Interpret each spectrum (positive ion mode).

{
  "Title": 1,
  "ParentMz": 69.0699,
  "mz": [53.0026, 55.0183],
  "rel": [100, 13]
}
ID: The ion is C5H9+. Another ion of the same compound would help confirm this. Retention time: 0.4 min.

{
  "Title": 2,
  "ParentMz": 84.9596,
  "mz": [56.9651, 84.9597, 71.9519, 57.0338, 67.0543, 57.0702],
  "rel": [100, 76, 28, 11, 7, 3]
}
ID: Losses from the precursor: CO to 56.9651. Retention time: 0.4 min.

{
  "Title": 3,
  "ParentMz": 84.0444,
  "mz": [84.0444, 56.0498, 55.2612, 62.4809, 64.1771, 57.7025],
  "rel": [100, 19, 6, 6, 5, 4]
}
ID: The ion is C4H6NO+. A better scan would help confirm this. Retention time: 0.4 min.

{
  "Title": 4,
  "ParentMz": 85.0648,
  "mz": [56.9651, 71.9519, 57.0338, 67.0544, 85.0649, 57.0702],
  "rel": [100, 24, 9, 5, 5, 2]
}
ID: Ion C5H9O+, likely [M+H]+ of C5H8O; structure open. Retention time: 0.4 min.

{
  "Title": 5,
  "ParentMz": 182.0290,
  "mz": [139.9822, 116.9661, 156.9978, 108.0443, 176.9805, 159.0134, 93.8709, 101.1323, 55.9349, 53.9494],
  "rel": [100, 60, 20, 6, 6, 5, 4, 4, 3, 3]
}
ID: Likely inorganic or metal-containing ion. (p = 0.80). Retention time: 0.4 min.

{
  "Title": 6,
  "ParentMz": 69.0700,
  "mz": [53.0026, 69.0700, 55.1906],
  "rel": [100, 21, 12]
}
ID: Ion formula probably C5H9+. A better scan would help confirm this. Retention time: 0.5 min.

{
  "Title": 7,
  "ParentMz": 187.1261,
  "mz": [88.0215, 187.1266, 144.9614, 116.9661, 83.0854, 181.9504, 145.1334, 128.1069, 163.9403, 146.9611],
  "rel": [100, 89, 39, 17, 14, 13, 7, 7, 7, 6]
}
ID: Small ions: 83.0854 C6H11+. Retention time: 0.5 min.

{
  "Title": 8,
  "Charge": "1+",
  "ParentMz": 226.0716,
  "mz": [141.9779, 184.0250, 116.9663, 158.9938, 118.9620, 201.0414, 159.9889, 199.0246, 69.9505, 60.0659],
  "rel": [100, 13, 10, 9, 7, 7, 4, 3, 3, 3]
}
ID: Losses from the precursor: C3H6 to 184.0250. Tentative formulas, best first: C11H16NS2+, score 0.44. Retention time: 0.5 min.

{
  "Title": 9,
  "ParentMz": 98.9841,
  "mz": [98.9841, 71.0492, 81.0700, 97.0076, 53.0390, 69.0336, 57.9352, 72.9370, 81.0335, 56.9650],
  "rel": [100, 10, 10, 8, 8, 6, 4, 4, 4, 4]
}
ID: Not annotated. Retention time: 0.5 min.

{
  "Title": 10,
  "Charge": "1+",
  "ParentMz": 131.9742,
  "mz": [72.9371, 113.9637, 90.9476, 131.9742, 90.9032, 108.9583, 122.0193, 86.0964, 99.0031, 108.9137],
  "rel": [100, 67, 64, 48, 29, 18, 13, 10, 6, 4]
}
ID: Likely inorganic or metal-containing ion. (p = 0.80). Retention time: 0.5 min.

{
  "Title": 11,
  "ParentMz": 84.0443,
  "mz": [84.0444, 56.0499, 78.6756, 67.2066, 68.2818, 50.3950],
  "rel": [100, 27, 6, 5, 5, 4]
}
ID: Ion C4H6NO+, likely [M+H]+ of C4H5NO; structure open. A better scan would help confirm this. (p = 0.80). Retention time: 0.5 min.
Fragment ions: m/z 56.0499 C3H6N+ (loss of CO); m/z 84.0444 C4H6NO+ precursor

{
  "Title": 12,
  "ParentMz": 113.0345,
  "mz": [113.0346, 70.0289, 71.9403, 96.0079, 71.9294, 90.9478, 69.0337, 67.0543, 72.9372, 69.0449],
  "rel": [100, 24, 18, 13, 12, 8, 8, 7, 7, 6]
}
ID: Ion C4H5N2O2+, likely [M+H]+ of C4H4N2O2; structure open. Retention time: 0.6 min.

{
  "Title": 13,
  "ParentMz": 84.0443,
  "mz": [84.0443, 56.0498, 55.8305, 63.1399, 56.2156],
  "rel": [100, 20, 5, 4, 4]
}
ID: Ion C4H6NO+, likely [M+H]+ of C4H5NO; structure open. A better scan would help confirm this. (p = 0.77). Retention time: 0.6 min.
Fragment ions: m/z 56.0498 C3H6N+ (loss of CO); m/z 84.0443 C4H6NO+ precursor

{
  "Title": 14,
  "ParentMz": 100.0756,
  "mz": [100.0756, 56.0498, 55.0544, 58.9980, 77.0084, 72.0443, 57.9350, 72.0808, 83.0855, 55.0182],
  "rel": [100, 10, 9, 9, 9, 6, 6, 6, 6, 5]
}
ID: The ion is C5H10NO+. Retention time: 0.6 min.

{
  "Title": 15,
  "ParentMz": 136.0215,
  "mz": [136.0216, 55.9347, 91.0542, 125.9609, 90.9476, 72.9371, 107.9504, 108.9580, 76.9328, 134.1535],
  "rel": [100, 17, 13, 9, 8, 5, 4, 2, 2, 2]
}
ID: Likely inorganic or metal-containing ion. (p = 0.80). Retention time: 0.6 min.

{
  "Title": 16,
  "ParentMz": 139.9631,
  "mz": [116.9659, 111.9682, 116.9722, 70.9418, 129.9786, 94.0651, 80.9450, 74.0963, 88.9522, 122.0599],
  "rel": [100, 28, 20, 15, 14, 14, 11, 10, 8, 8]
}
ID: Likely inorganic or metal-containing ion. (p = 0.80). Retention time: 0.7 min.

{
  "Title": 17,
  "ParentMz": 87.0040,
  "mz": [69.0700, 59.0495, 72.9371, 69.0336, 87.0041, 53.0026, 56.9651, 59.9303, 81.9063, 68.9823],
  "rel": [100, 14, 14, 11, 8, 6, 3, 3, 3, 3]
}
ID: Unassigned. Retention time: 0.7 min.

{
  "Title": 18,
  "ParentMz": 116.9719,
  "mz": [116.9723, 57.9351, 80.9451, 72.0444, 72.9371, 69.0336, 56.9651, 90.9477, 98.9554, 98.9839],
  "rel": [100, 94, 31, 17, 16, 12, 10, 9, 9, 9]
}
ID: Likely inorganic or metal-containing ion. (p = 0.80). Retention time: 0.7 min.

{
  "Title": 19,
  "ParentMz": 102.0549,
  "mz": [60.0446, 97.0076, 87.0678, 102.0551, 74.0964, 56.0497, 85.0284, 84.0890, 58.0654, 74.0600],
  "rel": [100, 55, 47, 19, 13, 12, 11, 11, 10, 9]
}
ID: The ion is C4H8NO2+. Retention time: 0.7 min.

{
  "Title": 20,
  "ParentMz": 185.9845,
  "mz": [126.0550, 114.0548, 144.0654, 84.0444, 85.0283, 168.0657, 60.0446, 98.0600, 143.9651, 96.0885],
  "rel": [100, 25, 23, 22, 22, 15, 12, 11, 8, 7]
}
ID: Unassigned. Retention time: 0.7 min.

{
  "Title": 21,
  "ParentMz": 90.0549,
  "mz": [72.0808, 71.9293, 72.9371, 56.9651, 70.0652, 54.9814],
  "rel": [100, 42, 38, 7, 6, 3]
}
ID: Ion formula probably C3H8NO2+. Much of the strong signal is not assigned to this ion. Retention time: 0.7 min.

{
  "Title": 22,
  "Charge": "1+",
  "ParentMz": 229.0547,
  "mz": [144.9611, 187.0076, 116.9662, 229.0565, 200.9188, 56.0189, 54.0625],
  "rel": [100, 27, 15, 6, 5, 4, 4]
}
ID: Losses from the precursor: C3H6 to 187.0076. Tentative formulas, best first: C12H15Cl2+, score 0.10. Retention time: 0.7 min.

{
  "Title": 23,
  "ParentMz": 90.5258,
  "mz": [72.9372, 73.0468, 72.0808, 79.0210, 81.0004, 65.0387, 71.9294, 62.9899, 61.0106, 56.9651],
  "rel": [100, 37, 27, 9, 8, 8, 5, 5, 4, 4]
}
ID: No confident match or formula. Retention time: 0.8 min.

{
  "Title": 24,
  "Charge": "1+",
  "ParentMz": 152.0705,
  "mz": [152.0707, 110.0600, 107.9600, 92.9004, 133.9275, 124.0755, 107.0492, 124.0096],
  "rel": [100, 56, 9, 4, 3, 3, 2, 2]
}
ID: [M+H]+ of C8H9NO2, probably Acetaminophen, CC(=O)Nc1ccc(O)cc1. (p = 0.72). Retention time: 0.8 min.
Fragment ions: m/z 110.0600 C6H8NO+ (loss of C2H2O); m/z 124.0755 C7H10NO+ (loss of CO); m/z 152.0707 C8H10NO2+ precursor
Candidates for C8H9NO2 [M+H]+, with the chance of each: Acetaminophen, CC(=O)Nc1ccc(O)cc1 (72%); something else (28%)

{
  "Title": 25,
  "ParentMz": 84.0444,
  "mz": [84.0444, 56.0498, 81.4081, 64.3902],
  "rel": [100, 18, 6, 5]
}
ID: Ion C4H6NO+, likely [M+H]+ of C4H5NO; structure open. A better scan would help confirm this. (p = 0.84). Retention time: 0.8 min.
Fragment ions: m/z 56.0498 C3H6N+ (loss of CO); m/z 84.0444 C4H6NO+ precursor
Candidates for C4H5NO [M+H]+, with the chance of each: 3-methylideneazetidin-2-one, C=C1CNC1=O (7%); allyl isocyanate, C=CCN=C=O (4%); 3-ethenylaziridin-2-one, C=CC1NC1=O (3%); something else (86%)

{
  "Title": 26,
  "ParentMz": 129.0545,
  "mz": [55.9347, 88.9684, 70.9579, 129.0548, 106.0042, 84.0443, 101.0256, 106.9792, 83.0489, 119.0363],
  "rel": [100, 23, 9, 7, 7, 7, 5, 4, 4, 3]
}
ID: Ion formula probably C6H9O3+. Retention time: 0.8 min.

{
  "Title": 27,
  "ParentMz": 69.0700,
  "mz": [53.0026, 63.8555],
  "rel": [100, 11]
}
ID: Ion formula probably C5H9+. A better scan would help confirm this. Retention time: 0.9 min.

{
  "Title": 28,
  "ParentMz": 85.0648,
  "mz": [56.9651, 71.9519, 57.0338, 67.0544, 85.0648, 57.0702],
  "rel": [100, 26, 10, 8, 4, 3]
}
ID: Ion C5H9O+, likely [M+H]+ of C5H8O; structure open. Much of the strong signal is not assigned to this ion. Retention time: 0.9 min.

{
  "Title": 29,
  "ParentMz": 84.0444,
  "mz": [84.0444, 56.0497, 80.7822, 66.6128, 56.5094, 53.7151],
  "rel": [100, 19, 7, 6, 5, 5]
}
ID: The ion is C4H6NO+. A better scan would help confirm this. Retention time: 0.9 min.

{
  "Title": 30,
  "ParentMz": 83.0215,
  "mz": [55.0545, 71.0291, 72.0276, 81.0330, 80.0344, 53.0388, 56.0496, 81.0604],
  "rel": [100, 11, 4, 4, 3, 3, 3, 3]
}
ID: Ion formula probably CH4N2NaO+. Much of the strong signal is not assigned to this ion. Retention time: 0.9 min.

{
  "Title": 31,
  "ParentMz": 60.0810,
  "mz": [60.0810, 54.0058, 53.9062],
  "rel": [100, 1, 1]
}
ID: Ion formula probably C3H10N+. May be an in-source fragment. Retention time: 0.9 min.

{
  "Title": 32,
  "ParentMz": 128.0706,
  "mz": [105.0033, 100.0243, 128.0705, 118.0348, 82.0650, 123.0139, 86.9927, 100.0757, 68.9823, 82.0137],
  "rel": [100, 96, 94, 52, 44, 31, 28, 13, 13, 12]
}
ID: Ion formula probably C6H10NO2+. Much of the strong signal is not assigned to this ion. Retention time: 1.0 min.

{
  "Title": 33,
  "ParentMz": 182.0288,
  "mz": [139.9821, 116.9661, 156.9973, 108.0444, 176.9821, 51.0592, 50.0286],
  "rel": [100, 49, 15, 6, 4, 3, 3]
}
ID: Likely inorganic or metal-containing ion. (p = 0.80). Retention time: 1.0 min.

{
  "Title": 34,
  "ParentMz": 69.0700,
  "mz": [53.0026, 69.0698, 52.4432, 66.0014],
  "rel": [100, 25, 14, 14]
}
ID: Ion formula probably C5H9+. A better scan would help confirm this. Retention time: 1.0 min.

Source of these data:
Organism or sample type: Homo sapiens
Treatment: vegan diet
Method: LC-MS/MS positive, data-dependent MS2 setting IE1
Material: stool
Extract: lyophilized
Title: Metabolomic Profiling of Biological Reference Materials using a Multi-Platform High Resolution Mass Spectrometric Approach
